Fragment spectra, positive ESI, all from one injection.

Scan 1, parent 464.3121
DOMINANT [>60%]: 292.2995 [C20H38N+]
MAJOR [25-60%]: 293.3016; 310.3078 [C20H40NO+]
MINOR [5-25%]: 84.0721; 96.0801 [C6H10N+]; 98.9804; 105.0504; 109.1001 [C8H13+]; 126.1322; 135.1154 [C10H15+]; 137.0002 [C3H6O4P+]; 147.0802 [C10H11O+]; 155.0086; 159.1223; 165.0870; 172.1076; 184.0753 [C12H10NO+]; 187.1083; 195.1189; 251.1701; 292.1348; 292.2431; 311.3180; 327.2823; 339.1530; 390.2775; 446.2981 [C23H45NO5P+]; 464.3159 [C23H47NO6P+ (precursor)]
ID: Tentatively the lipid LPE O-18:2 (C23H46NO6P, [M+H]+). (p = 0.61). tR 232 s.

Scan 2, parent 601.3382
DOMINANT [>60%]: 341.3040 [C21H41O3+]
MAJOR [25-60%]: 342.3066; 425.3387 [C22H50O5P+]
MINOR [5-25%]: 85.1000 [C6H13+]; 95.0835; 98.9829 [H4O4P+]; 109.0994; 123.1155 [C9H15+]; 155.0093 [C3H8O5P+]; 163.0058; 199.0226 [C8H7O6+]; 217.0300; 231.2102 [C17H27+]; 245.2274; 261.0381 [C13H9O6+]; 335.0638; 343.3101; 421.2749 [C21H41O8+]; 425.2609
TRACE [<5%]: 93.0668; 96.9899; 104.1063; 173.0167; 179.1082; 267.2654 [C18H35O+]; 369.3581; 427.3528; 485.2644 [C25H42O7P+]
ID: Tentatively the lipid LPI 18:0 (C27H53O12P, [M+H]+). A better scan would help confirm this. (p = 0.53). tR 236 s.

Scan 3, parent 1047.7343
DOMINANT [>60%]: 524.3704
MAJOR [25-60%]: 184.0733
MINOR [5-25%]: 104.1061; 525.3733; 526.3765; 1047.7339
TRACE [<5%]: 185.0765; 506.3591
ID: Composition C52H109N2O14P2+; not identified further. Some main peaks are unassigned, so the spectrum may be mixed. tR 251 s.

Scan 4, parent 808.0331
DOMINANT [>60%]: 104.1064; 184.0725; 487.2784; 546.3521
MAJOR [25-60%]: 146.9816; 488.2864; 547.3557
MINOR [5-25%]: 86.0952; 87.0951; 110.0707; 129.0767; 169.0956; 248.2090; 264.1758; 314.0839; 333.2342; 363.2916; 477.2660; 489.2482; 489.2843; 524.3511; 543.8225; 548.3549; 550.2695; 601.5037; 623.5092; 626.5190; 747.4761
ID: By mass alone: 104.1064 C5H14NO+, 86.0952 C5H12N+. tR 259 s.

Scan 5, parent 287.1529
DOMINANT [>60%]: 180.0805 [C13H10N+]
MAJOR [25-60%]: 198.1143 [C13H14N2+•]
MINOR [5-25%]: 93.0549; 106.0590; 107.0828; 168.0781; 180.0408; 181.0853; 182.0987; 183.1050; 195.0938; 197.1089; 198.0421; 256.1143
TRACE [<5%]: 92.0495 [C6H6N+]; 143.0861; 151.0507; 155.1730; 167.0656; 180.1461; 190.9487; 194.0827; 199.1186; 210.9664; 271.1248
ID: Best ion formula, uncertain: C20H19N2+. A better scan would help confirm this. (p = 0.59). tR 259 s.

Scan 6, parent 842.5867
DOMINANT [>60%]: 487.2789 [C25H44O7P+]; 546.3513 [C28H53NO7P+]
MAJOR [25-60%]: 104.1067 [C5H14NO+]; 547.3521
MINOR [5-25%]: 146.9831 [C4H4O4P+]; 184.0737 [C12H10NO+]; 362.1348; 488.2825; 524.3649; 548.3589
TRACE [<5%]: 105.1118; 124.9998; 164.9959; 165.9922; 199.1478; 213.1326; 232.0689; 257.1728; 308.0885; 342.2979; 487.1633; 489.2903; 547.4507; 838.4991
ID: Best ion formula, uncertain: C46H85NO10P+. A better scan would help confirm this. (p = 0.75). tR 260 s.

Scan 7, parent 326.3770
DOMINANT [>60%]: 186.2202 [C12H28N+]; 326.3767 [C22H48N+ (precursor)]
MINOR [5-25%]: 123.1176; 149.1379; 150.9234; 166.0665; 172.0004; 173.1278; 176.1177; 184.2047 [C12H26N+]; 187.2251; 213.1208; 218.1508; 293.2076
ID: Likely Didecyl-dimethylammonium, CCCCCCCCCC[N+](C)(C)CCCCCCCCCC or a close isomer (C22H48N, [M]+). Likely class: Organonitrogen compounds. (p = 0.82). tR 266 s.
Structure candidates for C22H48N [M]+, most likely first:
- 34% Didecyl-dimethylammonium, CCCCCCCCCC[N+](C)(C)CCCCCCCCCC
- 66% not listed

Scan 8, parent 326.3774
DOMINANT [>60%]: 326.3770 [C22H48N+ (precursor)]
MAJOR [25-60%]: 186.2210 [C12H28N+]
MINOR [5-25%]: 107.0828; 129.1107; 149.0311; 184.2131; 310.2982
TRACE [<5%]: 95.0852; 148.0651; 187.2238; 190.9605; 218.1503; 242.9539; 292.2972; 300.2329
ID: [M]+ of C22H48N; a weak lead is Didecyl-dimethylammonium, CCCCCCCCCC[N+](C)(C)CCCCCCCCCC or something close to it. (p = 0.68). tR 275 s.
Structure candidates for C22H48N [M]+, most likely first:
- 34% Didecyl-dimethylammonium, CCCCCCCCCC[N+](C)(C)CCCCCCCCCC
- 66% not listed

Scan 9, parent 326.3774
DOMINANT [>60%]: 326.3772 [C22H48N+ (precursor)]
MAJOR [25-60%]: 186.2211 [C12H28N+]
MINOR [5-25%]: 187.2254
TRACE [<5%]: 184.2057 [C12H26N+]; 185.2086; 188.2204
ID: [M]+ of C22H48N; a weak lead is Didecyl-dimethylammonium, CCCCCCCCCC[N+](C)(C)CCCCCCCCCC or something close to it. A better scan would help confirm this. (p = 0.54). tR 279 s.
Structure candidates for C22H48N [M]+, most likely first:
- 54% Didecyl-dimethylammonium, CCCCCCCCCC[N+](C)(C)CCCCCCCCCC
- 46% not listed

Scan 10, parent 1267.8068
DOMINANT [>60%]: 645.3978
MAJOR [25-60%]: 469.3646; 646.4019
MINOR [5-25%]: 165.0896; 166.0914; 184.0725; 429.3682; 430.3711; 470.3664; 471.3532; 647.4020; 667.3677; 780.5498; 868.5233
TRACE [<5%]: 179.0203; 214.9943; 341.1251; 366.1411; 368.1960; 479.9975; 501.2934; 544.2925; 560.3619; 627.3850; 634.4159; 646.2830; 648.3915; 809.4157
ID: Composition C70H116NaO18+; not identified further. Some main peaks are unassigned, so the spectrum may be mixed. tR 281 s.

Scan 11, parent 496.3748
DOMINANT [>60%]: 184.0734 [C5H15NO4P+]
MAJOR [25-60%]: 104.1069 [C5H14NO+]
MINOR [5-25%]: 90.9751; 98.9666; 98.9830 [H4O4P+]; 116.0687; 121.1021; 124.9988 [C2H6O4P+]; 126.0204; 140.0633; 155.0135; 163.0167; 177.1283; 185.0747; 199.0227; 221.0932 [C9H18O4P+]; 257.1351; 258.1099; 270.2728; 283.0440; 313.2745; 322.3415; 494.2596
TRACE [<5%]: 323.3514; 476.3430
ID: Ion C25H55NO6P+, likely [M+H]+ of C25H54NO6P; structure open. Likely class: Glycerophospholipids. (p = 0.81). tR 303 s.

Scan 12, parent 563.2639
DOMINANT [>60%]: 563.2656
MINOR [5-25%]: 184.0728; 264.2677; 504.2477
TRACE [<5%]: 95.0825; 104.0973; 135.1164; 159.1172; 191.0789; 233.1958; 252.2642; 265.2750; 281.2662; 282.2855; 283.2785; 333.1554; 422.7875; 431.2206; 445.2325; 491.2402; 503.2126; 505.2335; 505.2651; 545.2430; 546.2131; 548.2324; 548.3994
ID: Neutral losses: C5H8O4 to 431.2206. By mass alone: 135.1164 C10H15+. tR 308 s.

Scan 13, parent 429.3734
DOMINANT [>60%]: 165.0907 [C10H13O2+]
MINOR [5-25%]: 85.0268; 97.0527; 99.0422; 136.0831; 137.0957 [C9H13O+]; 138.1026; 139.0707; 143.0940; 144.1049; 149.0945 [C10H13O+]; 152.1492; 166.0960; 171.1181; 177.0910 [C11H13O2+]; 187.1464 [C14H19+]; 190.0672; 191.1093; 200.1186; 204.1132 [C13H16O2+•]; 205.1200; 215.1444; 219.1387; 233.1548; 243.1729 [C17H23O+]; 275.2047; 311.2967; 429.3740 [C29H49O2+ (precursor)]
ID: Best ion formula, uncertain: C29H49O2+. (p = 0.83). tR 310 s.

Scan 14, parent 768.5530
DOMINANT [>60%]: 184.0724 [C5H15NO4P+]
MAJOR [25-60%]: 146.9819; 585.4862 [C38H65O4+]
MINOR [5-25%]: 109.1007 [C8H13+]; 147.9844; 163.1465 [C12H19+]; 164.9924; 185.0764; 563.5031; 586.4809 [C37H64NO4+]; 709.4771 [C40H70O8P+]; 710.4745 [C39H69NO8P+]; 768.5521 [C43H79NO8P+ (precursor)]
TRACE [<5%]: 107.0866; 111.1187; 186.0801; 203.1016; 239.2328; 274.1696; 465.2042; 467.2494; 565.5546; 566.5179; 575.4971; 587.5011; 707.5213; 766.3975; 766.5680
ID: Best ion formula, uncertain: C43H79NO8P+. (p = 0.52). tR 337 s.

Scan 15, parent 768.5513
DOMINANT [>60%]: 146.9813; 184.0728 [C5H15NO4P+]
MAJOR [25-60%]: 563.5032; 585.4821 [C38H65O4+]; 709.4786 [C40H70O8P+]; 768.5502 [C43H79NO8P+ (precursor)]
MINOR [5-25%]: 86.0943; 124.9970; 164.9910; 185.0741; 564.5071; 565.5170 [C36H69O4+]; 586.4857; 587.4973 [C38H67O4+]; 710.4815 [C40H71O8P+•]; 711.4746
TRACE [<5%]: 97.1009; 121.1026; 123.1148; 149.1339; 265.2479; 279.2669 [C19H35O+]; 453.2402; 467.2546 [C25H40O6P+]; 577.5086; 584.4535; 587.4506; 766.5731
ID: Best ion formula, uncertain: C43H79NO8P+. Likely class: Glycerophospholipids. (p = 0.52). tR 369 s.

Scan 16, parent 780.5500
DOMINANT [>60%]: 184.0731
MAJOR [25-60%]: 146.9810 [C2H5NaO4P+]
MINOR [5-25%]: 577.5166; 597.4874 [C39H65O4+]; 599.4993; 721.4762 [C39H71NaO8P+]; 723.4908 [C39H73NaO8P+]
TRACE [<5%]: 164.9914; 165.0937; 185.0776; 275.0699; 575.5026; 576.5056; 578.5239; 598.4877; 600.5002; 724.4993; 780.5505 [C42H80NNaO8P+ (precursor)]
ID: Best ion formula, uncertain: C42H80NNaO8P+. (p = 0.62). tR 380 s.

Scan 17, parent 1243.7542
DOMINANT [>60%]: 204.0859 [C8H14NO5+]; 366.1393 [C14H24NO10+]
MAJOR [25-60%]: 186.0765; 367.1429
MINOR [5-25%]: 126.0524; 138.0537 [C7H8NO2+]; 144.0635; 168.0659; 187.0805; 205.0877; 264.2666 [C18H34N+]; 368.1421; 518.4951; 536.5009; 1225.7284 [C60H109N2O23+]
TRACE [<5%]: 91.0397; 139.0533; 145.0638 [C10H9O+]; 206.0905; 222.0981; 265.2701; 284.2617; 366.0617; 519.4864 [C33H63N2O2+]; 600.5141; 698.5633; 861.6064; 1226.7455
ID: [M+H]+ of C60H110N2O24; a weak lead is iGb4Cer t18:0/16:1, CCCCCCC=CCCCCCCCC(=O)NC(COC1OC(CO)C(OC2OC(CO)C(O)C(OC3OC(CO)C(O)C(OC4OC(CO)C(O)C(O)C4NC(C)=O)C3O)C2O)C(O)C1O)C(O)C(O)CCCCCCCCCCCCCC or something close to it. A better scan would help confirm this. (p = 0.51). tR 381 s.

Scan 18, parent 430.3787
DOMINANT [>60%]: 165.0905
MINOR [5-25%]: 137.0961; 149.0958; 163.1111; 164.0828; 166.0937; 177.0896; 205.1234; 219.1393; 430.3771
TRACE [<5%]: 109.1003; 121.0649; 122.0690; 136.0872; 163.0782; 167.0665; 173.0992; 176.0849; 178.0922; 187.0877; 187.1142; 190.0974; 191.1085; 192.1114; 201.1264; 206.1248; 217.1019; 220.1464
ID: By mass alone: 149.0958 C10H13O+, 137.0961 C9H13O+. tR 399 s.

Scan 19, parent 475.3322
DOMINANT [>60%]: 258.1840 [C17H24NO+]
MINOR [5-25%]: 215.1303; 216.1373 [C14H18NO+]; 228.1347; 229.1421; 242.1522 [C16H20NO+]; 243.1570; 259.1870; 275.1495
TRACE [<5%]: 86.0963; 97.1037; 174.0782; 174.1409; 176.1089; 180.1064; 184.0704; 188.1069; 202.1243; 212.1419; 213.1509; 230.1536; 235.1766; 242.1190; 244.1640; 247.1185; 260.1616; 276.1560; 472.4796
ID: Best ion formula, uncertain: C31H43N2O2+. A better scan would help confirm this. (p = 0.73). tR 401 s.

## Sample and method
Species: Mus musculus
Mass spectrometer: impact
Run details: material: feces; genotype: ApoE knockout
Data set: ApoE-Knockout Mice Hypoxia Antibiotics
MassIVE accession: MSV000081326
